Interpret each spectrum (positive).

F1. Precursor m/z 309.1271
59.0612 ... 3.5, 100.0397 ... 8.9 C4H6NO2+, 128.0531 ... 46.3 C6H10NS+, 136.0758 ... 15.5 C8H10NO+, 146.0635 ... 8.3 C6H12NOS+, 174.0585 ... 100.0 C7H12NO2S+, 175.0619 ... 6.2, 177.1024 ... 15.6 C10H13N2O+, 263.1213 ... 16.6 C14H19N2OS+ loss of CH2O2, 309.1273 ... 18.2 precursor
Interpretation: Likely benzylpenilloic acid, CC1(C)SC(CNC(=O)Cc2ccccc2)NC1C(=O)O (C15H20N2O3S, [M+H]+). Likely class: Carboxylic acids and derivatives. Confidence 0.77. Retention time: 3.0 min.
Chance of each structure for C15H20N2O3S [M+H]+: benzylpenilloic acid, CC1(C)SC(CNC(=O)Cc2ccccc2)NC1C(=O)O, p=0.77; other, p=0.23

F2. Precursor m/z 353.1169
100.0397 ... 9.0 C4H6NO2+, 128.0530 ... 50.8 C6H10NS+, 136.0758 ... 16.0 C8H10NO+, 146.0634 ... 9.0 C6H12NOS+, 160.0427 ... 74.9 C6H10NO2S+, 174.0584 ... 100.0 C7H12NO2S+, 177.1023 ... 16.0 C10H13N2O+, 217.0642 ... 13.5 C8H13N2O3S+, 263.1212 ... 15.0 C14H19N2OS+ loss of C2H2O4, 309.1266 ... 11.8 C15H21N2O3S+ loss of CO2
Interpretation: Tentatively Benzylpenicilloic acid, CC1(C)SC(C(NC(=O)Cc2ccccc2)C(=O)O)NC1C(=O)O (C16H20N2O5S, [M+H]+). Likely class: Carboxylic acids and derivatives. Confidence 0.68. Retention time: 3.0 min.
Chance of each structure for C16H20N2O5S [M+H]+: Benzylpenicilloic acid, CC1(C)SC(C(NC(=O)Cc2ccccc2)C(=O)O)NC1C(=O)O, p=0.68; CC1(C)C(C(=O)O)N2C(=O)C(NC(=O)Cc3ccccc3)C2[SH]1O, p=0.07; other, p=0.25

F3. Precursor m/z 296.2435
57.0344 ... 7.1 C3H5O+, 59.0500 ... 100.0 C3H7O+, 81.0706 ... 4.7 C6H9+, 95.0861 ... 4.1 C7H11+, 99.0809 ... 6.1 C6H11O+, 117.0913 ... 81.7 C6H13O2+, 135.1019 ... 3.7, 175.1331 ... 9.9, 251.1853 ... 9.4 C12H27O5+ loss of C2H7N, 253.8798 ... 4.2
Interpretation: Tentative composition C14H34NO5+. Confidence 0.63. Retention time: 3.0 min.
Chance of each structure for C14H30O5 [M+NH4]+: CCOCC(C)OCC(C)OCC(C)OCC(C)O, p=0.06; 2-[2-[2-(2-ethoxypropoxy)propoxy]propoxy]propan-1-ol, CCOC(C)COC(C)COC(C)COC(C)CO, p=0.04; other, p=0.90

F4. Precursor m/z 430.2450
81.0705 ... 3.9, 102.0917 ... 3.6, 115.0392 ... 6.9 C5H7O3+, 123.1170 ... 29.9 C9H15+, 159.0652 ... 14.0 C7H11O4+, 176.0917 ... 5.3 C7H14NO4+, 216.1229 ... 100.0 C10H18NO4+, 217.1262 ... 8.1, 242.1384 ... 4.7, 430.2433 ... 3.4 precursor
Interpretation: Likely COC(=O)CCC(=O)OCCN1C(C)(C)CC(OC(=O)CCC(=O)OC)CC1(C)C (C21H35NO8, [M+H]+). Likely class: Carboxylic acids and derivatives. Confidence 0.78. Retention time: 3.0 min.
Chance of each structure for C21H35NO8 [M+H]+: COC(=O)CCC(=O)OCCN1C(C)(C)CC(OC(=O)CCC(=O)OC)CC1(C)C, p=0.78; other, p=0.22

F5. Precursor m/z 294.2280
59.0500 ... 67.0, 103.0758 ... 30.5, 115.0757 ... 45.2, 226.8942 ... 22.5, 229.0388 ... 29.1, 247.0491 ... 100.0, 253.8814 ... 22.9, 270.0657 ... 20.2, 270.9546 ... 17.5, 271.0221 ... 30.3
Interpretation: Low-mass fragments fit 103.0758 C5H11O2+, 59.0500 C3H7O+. Retention time: 3.1 min.

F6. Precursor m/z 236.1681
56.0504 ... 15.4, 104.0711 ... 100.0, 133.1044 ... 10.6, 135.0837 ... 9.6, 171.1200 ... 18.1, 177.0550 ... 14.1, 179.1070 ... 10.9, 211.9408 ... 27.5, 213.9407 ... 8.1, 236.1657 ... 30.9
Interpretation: Formula candidates: C11H26NO2S+, score 0.59. Top candidate: [M+H]+ of C11H25NO2S. Under C11H26NO2S+: fragment formulas: 171.1200 C10H19S+, 135.0837 C6H15OS+, 133.1044 C7H17S+, 104.0711 C4H10NO2+, 56.0504 C3H6N+. Retention time: 3.0 min.

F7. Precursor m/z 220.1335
106.0655 ... 83.7 C7H8N+, 117.0702 ... 43.8 C9H9+, 129.0701 ... 20.7 C10H9+ loss of C3H9NO2, 148.0758 ... 47.5 C9H10NO+ loss of C4H8O, 161.0962 ... 12.6 C11H13O+ loss of C2H5NO, 172.9526 ... 38.8, 174.9850 ... 14.6, 190.9637 ... 33.8, 198.0014 ... 15.4, 220.1335 ... 100.0 precursor
Interpretation: Ion C13H18NO2+, likely [M+H]+ of C13H17NO2; structure open. Confidence 0.73. Retention time: 3.1 min.

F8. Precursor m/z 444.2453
73.0292 ... 100.0 C3H5O2+, 74.0324 ... 2.7, 87.0447 ... 3.6, 89.0603 ... 57.7 C4H9O2+, 107.0707 ... 2.8, 117.0549 ... 3.6, 130.0866 ... 2.6, 133.0861 ... 37.6 C6H13O3+, 177.1124 ... 6.2 C8H17O4+, 205.1071 ... 2.9
Interpretation: Ion C18H38NO11+, likely [M+NH4]+ of C18H34O11; structure open. Likely class: Carboxylic acids and derivatives. Confidence 0.81. Retention time: 3.1 min.
Chance of each structure for C18H34O11 [M+NH4]+: O=C(O)CCOCCOCCOCCOCCOCCOCCOCCC(=O)O, p=0.15; O=COCCOCCOCCOCCOCCOCCOCCOCCOC=O (in silico), p=0.14; other, p=0.71

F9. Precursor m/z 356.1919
72.0814 ... 15.9, 73.0291 ... 100.0 C3H5O2+, 89.0603 ... 91.9 C4H9O2+, 99.0920 ... 23.1, 123.1172 ... 15.0 C9H15+, 133.0861 ... 60.3 C6H13O3+, 162.0375 ... 15.0, 176.0536 ... 22.9, 308.8999 ... 26.2, 310.0499 ... 15.2
Interpretation: Ion C14H30NO9+, likely [M+NH4]+ of C14H26O9; structure open. Confidence 0.77. Retention time: 3.0 min.
Chance of each structure for C14H26O9 [M+NH4]+: O=C(O)CCOCCOCCOCCOCCOCCC(=O)O, p=0.43; other, p=0.57

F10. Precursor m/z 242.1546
72.0815 ... 5.6 C4H10N+, 81.0705 ... 7.1 C6H9+, 91.0548 ... 100.0 C7H7+, 92.0581 ... 6.8, 95.0861 ... 8.8 C7H11+, 109.1016 ... 6.4 C8H13+, 134.0965 ... 8.4 C9H12N+, 150.0914 ... 17.5 C9H12NO+ loss of C7H8, 181.1011 ... 20.1 C14H13+ loss of C2H7NO, 242.1547 ... 50.0 precursor
Interpretation: Tentative composition C16H20NO+. Likely class: Benzene and substituted derivatives. Confidence 0.89. Retention time: 3.0 min.

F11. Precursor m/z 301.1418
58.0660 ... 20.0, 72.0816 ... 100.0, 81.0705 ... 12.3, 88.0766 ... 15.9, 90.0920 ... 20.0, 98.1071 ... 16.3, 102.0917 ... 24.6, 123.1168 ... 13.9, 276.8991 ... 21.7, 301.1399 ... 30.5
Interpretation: Tentative composition C16H22NaO4+. This ion alone may not settle the call. Much of the strong signal is not assigned to this ion. Retention time: 2.9 min.

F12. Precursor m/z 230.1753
112.1124 ... 21.2 C7H14N+, 130.1228 ... 19.5 C7H16NO+, 174.1125 ... 100.0 C8H16NO3+ loss of C4H8, 175.1160 ... 7.7, 230.1750 ... 21.2 precursor
Interpretation: Likely Icaridin, CCC(C)OC(=O)N1CCCCC1CCO (C12H23NO3, [M+H]+). Likely class: Piperidines. Confidence 0.81. Retention time: 3.0 min.
Chance of each structure for C12H23NO3 [M+H]+: Icaridin, CCC(C)OC(=O)N1CCCCC1CCO, p=0.81; other, p=0.19

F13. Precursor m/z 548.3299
68.0912 ... 4.4, 73.0292 ... 75.1 C3H5O2+, 87.0447 ... 10.0 C4H7O2+, 89.0603 ... 100.0 C4H9O2+, 90.0636 ... 3.5, 107.0708 ... 6.6 C4H11O3+, 117.0552 ... 4.0 C5H9O3+, 130.0867 ... 3.6, 133.0861 ... 63.1 C6H13O3+, 177.1126 ... 8.7 C8H17O4+
Interpretation: Ion C23H50NO13+, likely [M+NH4]+ of C23H46O13; structure open. Likely class: Carboxylic acids and derivatives. Confidence 0.87. Retention time: 3.0 min.
Chance of each structure for C23H46O13 [M+NH4]+: O=COCCOCCOCCOCCOCCOCCOCCOCCOCCOCCOCCO (in silico), p=0.20; other, p=0.80

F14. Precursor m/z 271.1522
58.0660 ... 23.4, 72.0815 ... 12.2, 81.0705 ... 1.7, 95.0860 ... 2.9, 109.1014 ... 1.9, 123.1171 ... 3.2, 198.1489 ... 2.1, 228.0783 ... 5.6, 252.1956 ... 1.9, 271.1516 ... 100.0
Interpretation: Low-mass fragments fit 109.1014 C8H13+, 95.0860 C7H11+, 81.0705 C6H9+, 72.0815 C4H10N+, 58.0660 C3H8N+. Retention time: 3.0 min.

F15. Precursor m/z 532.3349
70.0659 ... 3.5, 73.0291 ... 86.7 C3H5O2+, 86.0969 ... 9.9, 87.0445 ... 10.8 C4H7O2+, 89.0603 ... 100.0 C4H9O2+, 90.0633 ... 5.2, 107.0704 ... 5.3 C4H11O3+, 120.0813 ... 3.5, 133.0862 ... 58.8 C6H13O3+, 177.1121 ... 9.4 C8H17O4+
Interpretation: Tentative composition C23H50NO12+. Confidence 0.59. Retention time: 2.9 min.
Chance of each structure for C23H46O12 [M+NH4]+: CCOC(=O)CCOCCOCCOCCOCCOCCOCCOCCOCCOCCO, p=0.18; OCCOCCOCCOCCOCCOCCOCCOCCOCCOCCOCC1CO1, p=0.17; O=CCCOCCOCCOCCOCCOCCOCCOCCOCCOCCOCCO (in silico), p=0.04; other, p=0.61

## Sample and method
Organism or sample type: Mus musculus
MS platform: Q Exactive Plus
This injection: material: cells; strain: Neuro-2a; treatment: acetamiprid
Title: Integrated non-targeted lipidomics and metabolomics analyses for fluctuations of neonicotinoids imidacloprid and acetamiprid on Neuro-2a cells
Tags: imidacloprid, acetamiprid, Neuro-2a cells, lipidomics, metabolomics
